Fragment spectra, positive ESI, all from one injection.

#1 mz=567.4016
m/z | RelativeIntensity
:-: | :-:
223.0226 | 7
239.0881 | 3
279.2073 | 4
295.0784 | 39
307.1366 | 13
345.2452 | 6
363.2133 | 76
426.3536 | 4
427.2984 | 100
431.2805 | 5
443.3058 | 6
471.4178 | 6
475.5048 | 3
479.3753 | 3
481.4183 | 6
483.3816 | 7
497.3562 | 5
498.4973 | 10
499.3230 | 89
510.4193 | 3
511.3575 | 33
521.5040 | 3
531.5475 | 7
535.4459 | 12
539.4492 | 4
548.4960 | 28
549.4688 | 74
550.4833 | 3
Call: Ion formula C36H55O5+; adduct and structure open. This scan alone may not settle the call. Much of the strong signal is not assigned to this ion. tR 13.8 min.

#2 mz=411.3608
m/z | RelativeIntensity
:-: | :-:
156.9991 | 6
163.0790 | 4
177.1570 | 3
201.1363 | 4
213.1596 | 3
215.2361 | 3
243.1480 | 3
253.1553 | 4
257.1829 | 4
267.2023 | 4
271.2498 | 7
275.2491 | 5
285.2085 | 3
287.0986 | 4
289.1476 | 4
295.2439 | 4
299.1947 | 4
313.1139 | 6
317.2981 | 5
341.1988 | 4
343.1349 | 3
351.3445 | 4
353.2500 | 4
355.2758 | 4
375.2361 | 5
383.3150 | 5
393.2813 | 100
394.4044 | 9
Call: Ion formula probably C29H47O+. This scan alone may not settle the call. Much of the strong signal is not assigned to this ion. tR 13.8 min.

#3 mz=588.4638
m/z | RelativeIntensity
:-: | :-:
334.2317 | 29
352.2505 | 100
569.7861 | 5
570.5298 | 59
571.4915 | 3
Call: Tentatively CCCCCCC=CCCCCCCCC(=O)NC(CS(=O)(=O)O)C(O)CCCCCCCCCCCCCC or a related isomer (C33H65NO5S, [M+H]+). Class: Fatty Acyls. This scan alone may not settle the call. Estimated probability 0.53. tR 13.9 min.
Fragment ions: m/z 352.2505 C17H38NO4S+
Chance of each structure for C33H65NO5S [M+H]+: CCCCCCC=CCCCCCCCC(=O)NC(CS(=O)(=O)O)C(O)CCCCCCCCCCCCCC: 0.53; none of these: 0.47

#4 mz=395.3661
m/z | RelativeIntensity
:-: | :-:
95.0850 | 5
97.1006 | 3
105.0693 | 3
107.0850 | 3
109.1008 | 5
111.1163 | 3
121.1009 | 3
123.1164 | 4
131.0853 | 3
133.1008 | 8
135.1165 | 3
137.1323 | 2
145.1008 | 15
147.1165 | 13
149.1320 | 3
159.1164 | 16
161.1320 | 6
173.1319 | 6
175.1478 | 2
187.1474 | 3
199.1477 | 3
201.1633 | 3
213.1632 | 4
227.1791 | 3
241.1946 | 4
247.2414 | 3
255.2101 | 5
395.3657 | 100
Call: Ion formula probably C29H47+. Class: Steroids and steroid derivatives. Estimated probability 0.88. tR 13.9 min.
Fragment ions: m/z 395.3657 C29H47+ precursor; m/z 255.2101 C19H27+ (C10H20 lost); m/z 247.2414 C18H31+ (C11H16 lost); m/z 241.1946 C18H25+ (C11H22 lost); m/z 227.1791 C17H23+ (C12H24 lost); m/z 213.1632 C16H21+ (C13H26 lost); m/z 201.1633 C15H21+ (C14H26 lost); m/z 199.1477 C15H19+ (C14H28 lost); m/z 187.1474 C14H19+; m/z 175.1478 C13H19+; m/z 173.1319 C13H17+; m/z 161.1320 C12H17+; m/z 159.1164 C12H15+; m/z 149.1320 C11H17+; m/z 147.1165 C11H15+; m/z 145.1008 C11H13+; m/z 137.1323 C10H17+; m/z 135.1165 C10H15+; m/z 133.1008 C10H13+; m/z 131.0853 C10H11+; m/z 123.1164 C9H15+; m/z 121.1009 C9H13+; m/z 111.1163 C8H15+; m/z 109.1008 C8H13+; m/z 107.0850 C8H11+; m/z 105.0693 C8H9+; m/z 97.1006 C7H13+; m/z 95.0850 C7H11+
Chance of each structure: Ikshusterol, CCC(CCC(C)C1CCC2C3C(O)C=C4CC(O)CCC4(C)C3CCC12C)C(C)C as [M+H-2H2O]+: 0.19; Stigmast-4-ene-3,6-diol, CCC(CCC(C)C1CCC2C3CC(O)C4=CC(O)CCC4(C)C3CCC12C)C(C)C as [M+H-2H2O]+: 0.04; CCC(CCC(C)C1CCC2C3C=CC4=CC=CCC4(C)C3CCC12C)C(C)C as [M+H]+: 0.04; none of these: 0.73

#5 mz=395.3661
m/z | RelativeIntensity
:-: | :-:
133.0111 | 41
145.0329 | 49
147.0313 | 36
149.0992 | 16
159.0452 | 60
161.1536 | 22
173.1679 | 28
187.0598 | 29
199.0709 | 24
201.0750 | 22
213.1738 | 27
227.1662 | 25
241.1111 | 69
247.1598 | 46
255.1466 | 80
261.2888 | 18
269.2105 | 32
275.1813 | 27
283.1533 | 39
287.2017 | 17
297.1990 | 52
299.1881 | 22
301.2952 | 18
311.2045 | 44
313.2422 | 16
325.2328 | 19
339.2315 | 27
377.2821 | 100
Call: Ion formula probably C29H47+. This scan alone may not settle the call. Much of the strong signal is not assigned to this ion. tR 13.9 min.

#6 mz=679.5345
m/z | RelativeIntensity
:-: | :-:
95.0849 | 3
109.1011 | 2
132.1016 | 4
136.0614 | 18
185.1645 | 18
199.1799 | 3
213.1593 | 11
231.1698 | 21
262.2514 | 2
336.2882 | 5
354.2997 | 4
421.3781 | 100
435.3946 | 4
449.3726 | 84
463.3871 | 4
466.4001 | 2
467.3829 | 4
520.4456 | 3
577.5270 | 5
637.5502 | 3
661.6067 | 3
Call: Small ions: 136.0614 C5H6N5+. Often a marker: 136.0614 (protonated adenine); isomers are possible. Formula candidates: C36H76N2O7P+ (score 0.18, explains 88%). tR 13.9 min.

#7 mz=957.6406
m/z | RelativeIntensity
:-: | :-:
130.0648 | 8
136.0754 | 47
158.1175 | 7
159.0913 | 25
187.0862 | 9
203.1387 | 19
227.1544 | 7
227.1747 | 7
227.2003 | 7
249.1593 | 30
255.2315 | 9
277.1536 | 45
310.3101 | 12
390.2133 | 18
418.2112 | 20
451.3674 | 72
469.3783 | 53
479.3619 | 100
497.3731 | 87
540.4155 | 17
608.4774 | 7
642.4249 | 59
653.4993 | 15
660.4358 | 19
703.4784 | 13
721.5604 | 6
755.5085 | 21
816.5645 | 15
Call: Small ions: 159.0913 C10H11N2+, 158.1175 C8H16NO2+, 136.0754 C8H10NO+, 130.0648 C9H8N+. Often a marker: 159.0913 (tryptophan immonium), 136.0754 (tyrosine immonium); isomers are possible. tR 13.9 min.

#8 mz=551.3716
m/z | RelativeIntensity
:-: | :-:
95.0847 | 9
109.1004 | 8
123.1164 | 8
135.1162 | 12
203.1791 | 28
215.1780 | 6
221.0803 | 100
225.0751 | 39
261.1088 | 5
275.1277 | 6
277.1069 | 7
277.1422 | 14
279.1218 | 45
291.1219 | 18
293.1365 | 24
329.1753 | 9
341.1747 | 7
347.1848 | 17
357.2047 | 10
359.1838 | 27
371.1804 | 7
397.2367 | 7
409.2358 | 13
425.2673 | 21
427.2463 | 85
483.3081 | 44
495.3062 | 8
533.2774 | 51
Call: Ion formula probably C35H51O5+. Class: Prenol lipids. Estimated probability 0.72. tR 13.9 min.
Fragment ions: m/z 483.3081 C30H43O5+ (C5H8 lost); m/z 427.2463 C26H35O5+ (C9H16 lost); m/z 425.2673 C27H37O4+ (C8H14O lost); m/z 409.2358 C26H33O4+ (C9H18O lost); m/z 397.2367 C25H33O4+ (C10H18O lost); m/z 359.1838 C21H27O5+ (C14H24 lost); m/z 357.2047 C22H29O4+ (C13H22O lost); m/z 347.1848 C20H27O5+; m/z 341.1747 C21H25O4+; m/z 329.1753 C20H25O4+; m/z 293.1365 C16H21O5+; m/z 291.1219 C16H19O5+; m/z 279.1218 C15H19O5+; m/z 277.1422 C16H21O4+; m/z 277.1069 C15H17O5+; m/z 275.1277 C16H19O4+; m/z 225.0751 C11H13O5+; m/z 221.0803 C12H13O4+; m/z 215.1780 C16H23+; m/z 203.1791 C15H23+; m/z 135.1162 C10H15+; m/z 123.1164 C9H15+; m/z 109.1004 C8H13+; m/z 95.0847 C7H11+
Chance of each structure for C35H50O5 [M+H]+: CC(C)=CCCC1(C)C(CC=C(C)C)CC2(CC=C(C)C)C(=O)C1(C(=O)C(C)C)C(=O)C1=C2OC(C)(C)C2OC12 (in silico): 0.06; CC(C)=CCCC(C)=CCC12CC3C(C4OC4(C)C)C(CC=C(C)C)(C1=O)C(=O)C(C(=O)C(C)C)(C2=O)C3(C)C: 0.04; none of these: 0.90

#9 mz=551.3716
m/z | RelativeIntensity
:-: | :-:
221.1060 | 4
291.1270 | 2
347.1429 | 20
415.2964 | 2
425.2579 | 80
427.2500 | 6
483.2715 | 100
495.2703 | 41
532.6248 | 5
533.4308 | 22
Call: Ion formula probably C35H51O5+. This scan alone may not settle the call. Much of the strong signal is not assigned to this ion. tR 13.9 min.

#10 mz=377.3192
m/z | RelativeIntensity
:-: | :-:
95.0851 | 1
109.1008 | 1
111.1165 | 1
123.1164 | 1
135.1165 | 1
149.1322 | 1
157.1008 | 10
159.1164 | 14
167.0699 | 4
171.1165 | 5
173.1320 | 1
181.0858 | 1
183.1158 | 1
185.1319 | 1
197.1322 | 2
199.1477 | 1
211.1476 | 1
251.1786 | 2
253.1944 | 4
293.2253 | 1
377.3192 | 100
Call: Likely formula C28H44O2 ([M+H-2H2O]+, ion C28H41+). This scan alone may not settle the call. Estimated probability 0.70. tR 13.9 min.
Fragment ions: m/z 377.3192 C28H41+ precursor; m/z 253.1944 C19H25+ (C9H16 lost); m/z 251.1786 C19H23+ (C9H18 lost); m/z 199.1477 C15H19+ (C13H22 lost); m/z 197.1322 C15H17+ (C13H24 lost); m/z 185.1319 C14H17+ (C14H24 lost); m/z 173.1320 C13H17+; m/z 171.1165 C13H15+; m/z 159.1164 C12H15+; m/z 157.1008 C12H13+; m/z 149.1322 C11H17+; m/z 135.1165 C10H15+; m/z 111.1165 C8H15+; m/z 109.1008 C8H13+
Chance of each structure for C28H44O2 [M+H-2H2O]+: 1alpha-hydroxyvitamin D2, C=C1C(=CC=C2CCCC3(C)C2CCC3C(C)C=CC(C)C(C)C)CC(O)CC1O: 0.29; none of these: 0.71

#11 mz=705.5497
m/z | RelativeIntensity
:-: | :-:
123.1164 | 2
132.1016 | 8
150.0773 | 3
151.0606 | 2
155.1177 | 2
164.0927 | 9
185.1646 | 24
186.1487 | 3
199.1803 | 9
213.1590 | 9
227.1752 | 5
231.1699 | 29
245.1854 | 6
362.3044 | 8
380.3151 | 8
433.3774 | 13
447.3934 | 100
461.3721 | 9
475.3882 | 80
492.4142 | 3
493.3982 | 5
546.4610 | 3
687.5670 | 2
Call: Small ions: 132.1016 C6H14NO2+. Formula candidates: C38H78N2O7P+ (score 0.18, explains 93%). tR 14.0 min.

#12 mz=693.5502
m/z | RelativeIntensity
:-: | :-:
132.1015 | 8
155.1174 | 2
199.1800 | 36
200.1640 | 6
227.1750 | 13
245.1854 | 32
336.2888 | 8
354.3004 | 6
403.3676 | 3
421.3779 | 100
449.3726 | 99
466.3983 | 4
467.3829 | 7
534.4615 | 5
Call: Small ions: 132.1015 C6H14NO2+. Formula candidates: C37H78N2O7P+ (score 0.25, explains 95%). tR 14.0 min.

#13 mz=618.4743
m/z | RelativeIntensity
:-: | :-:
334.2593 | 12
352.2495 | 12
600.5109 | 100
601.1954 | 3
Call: Ion formula C34H68NO6S+; adduct and structure open. This scan alone may not settle the call. Much of the strong signal is not assigned to this ion. tR 14.0 min.

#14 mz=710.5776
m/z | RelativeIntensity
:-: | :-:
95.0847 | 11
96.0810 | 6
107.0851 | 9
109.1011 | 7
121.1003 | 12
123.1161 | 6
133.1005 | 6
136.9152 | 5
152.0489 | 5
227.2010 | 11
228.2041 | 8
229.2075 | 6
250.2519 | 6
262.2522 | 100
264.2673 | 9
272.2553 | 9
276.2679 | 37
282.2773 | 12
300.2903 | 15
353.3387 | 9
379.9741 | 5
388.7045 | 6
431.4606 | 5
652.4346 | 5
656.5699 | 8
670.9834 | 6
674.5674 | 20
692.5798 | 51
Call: Small ions: 133.1005 C10H13+, 123.1161 C9H15+, 121.1003 C9H13+, 109.1011 C8H13+, 107.0851 C8H11+, 96.0810 C6H10N+, 95.0847 C7H11+. tR 14.0 min.

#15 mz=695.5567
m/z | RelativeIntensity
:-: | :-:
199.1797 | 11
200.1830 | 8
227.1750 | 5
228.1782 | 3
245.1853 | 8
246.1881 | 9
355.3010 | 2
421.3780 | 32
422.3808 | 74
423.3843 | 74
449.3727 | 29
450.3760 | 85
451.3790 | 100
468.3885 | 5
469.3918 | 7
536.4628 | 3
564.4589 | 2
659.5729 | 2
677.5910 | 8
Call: Likely inorganic or metal-containing ion. This scan alone may not settle the call. Estimated probability 0.78. tR 14.0 min.

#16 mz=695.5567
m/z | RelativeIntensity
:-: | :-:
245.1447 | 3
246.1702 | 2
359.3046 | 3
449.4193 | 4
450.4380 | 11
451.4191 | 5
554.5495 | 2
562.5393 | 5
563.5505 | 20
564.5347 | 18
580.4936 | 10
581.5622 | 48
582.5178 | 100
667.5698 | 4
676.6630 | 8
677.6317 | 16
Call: Likely inorganic or metal-containing ion. Estimated probability 0.65. tR 14.0 min.

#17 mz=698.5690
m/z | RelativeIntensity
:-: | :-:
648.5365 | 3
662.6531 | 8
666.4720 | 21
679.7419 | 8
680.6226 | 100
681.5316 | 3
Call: Likely inorganic or metal-containing ion. Estimated probability 0.65. tR 14.1 min.

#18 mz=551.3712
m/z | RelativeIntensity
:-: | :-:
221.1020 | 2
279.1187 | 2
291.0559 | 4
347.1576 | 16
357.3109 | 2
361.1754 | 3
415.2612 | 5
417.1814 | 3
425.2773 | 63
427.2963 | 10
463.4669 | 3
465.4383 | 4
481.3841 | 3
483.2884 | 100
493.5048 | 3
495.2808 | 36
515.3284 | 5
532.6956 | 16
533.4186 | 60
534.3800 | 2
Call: Ion formula probably C35H51O5+. This scan alone may not settle the call. Much of the strong signal is not assigned to this ion. tR 14.1 min.

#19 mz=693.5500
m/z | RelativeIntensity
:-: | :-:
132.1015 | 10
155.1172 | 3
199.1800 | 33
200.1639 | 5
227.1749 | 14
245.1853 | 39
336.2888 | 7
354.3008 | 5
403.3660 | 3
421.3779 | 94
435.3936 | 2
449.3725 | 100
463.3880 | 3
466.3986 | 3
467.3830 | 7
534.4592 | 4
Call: Small ions: 132.1015 C6H14NO2+. Formula candidates: C37H78N2O7P+ (score 0.14, explains 100%). tR 14.1 min.

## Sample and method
Source given for the study: soil microbial community
MS platform: LTQ Orbitrap Velos Pro
Study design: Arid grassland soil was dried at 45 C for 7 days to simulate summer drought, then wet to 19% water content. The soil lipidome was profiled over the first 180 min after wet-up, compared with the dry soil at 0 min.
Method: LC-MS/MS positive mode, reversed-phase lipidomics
Treatment: dry soil, no rewetting
Time: 0 min after wet-up
Material: arid grassland soil
Study: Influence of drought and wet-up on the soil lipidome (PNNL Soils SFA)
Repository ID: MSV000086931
